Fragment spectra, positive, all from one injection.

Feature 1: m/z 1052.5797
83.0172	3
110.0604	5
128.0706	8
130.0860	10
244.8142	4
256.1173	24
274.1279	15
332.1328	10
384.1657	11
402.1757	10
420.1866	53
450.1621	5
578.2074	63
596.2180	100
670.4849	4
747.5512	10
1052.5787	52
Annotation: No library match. No formula scored well. Small ions: 128.0706 C6H10NO2+, 110.0604 C6H8NO+. It comes off at 380 s.

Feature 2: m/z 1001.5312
85.0290	22	C4H5O2+
95.0857	8	C7H11+
97.0288	11	C5H5O2+
109.1015	11	C8H13+
127.0390	17	C6H7O3+
133.1012	9	C10H13+
135.1166	10	C10H15+
141.0179	16	C6H5O4+
145.0492	49	C6H9O4+
149.1320	10
159.1164	8	C12H15+
177.1632	7	C13H21+
187.0591	9
189.1641	13	C14H21+
201.1634	16	C15H21+
203.1793	28	C15H23+
205.0708	34	C8H13O6+
217.1955	15	C16H25+
229.1932	10
336.9823	10
405.3498	29
421.3498	10
423.3620	100	C30H47O+
441.3722	15	C30H49O2+
555.0828	8	C19H23O19+
587.3720	8
599.3960	9	C36H55O7+
746.3312	9
Annotation: Ion C50H81O20+, likely [M+H]+ of C50H80O20; structure open. It comes off at 380 s.

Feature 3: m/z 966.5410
97.0288	6	C5H5O2+
128.0707	37	C6H10NO2+
144.1133	11
170.1286	5
188.0913	10	C8H14NO4+
188.1391	3
205.0705	3
268.1179	2
296.1130	3
314.1231	22	C14H20NO7+
332.1337	56	C14H22NO8+
332.1731	4
490.1544	38
508.1659	100	C20H30NO14+
510.1801	3
526.1744	11
544.0503	2
598.8293	2
966.5441	31	C50H80NO17+ precursor
Annotation: Tentative composition C50H80NO17+. It comes off at 381 s.

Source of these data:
Species: Galega officinalis
Mass spectrometer: Orbitrap Fusion
Study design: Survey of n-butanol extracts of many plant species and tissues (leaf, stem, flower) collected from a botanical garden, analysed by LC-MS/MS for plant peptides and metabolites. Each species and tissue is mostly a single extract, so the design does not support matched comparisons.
Setting: botanical garden, adult live plants
Project: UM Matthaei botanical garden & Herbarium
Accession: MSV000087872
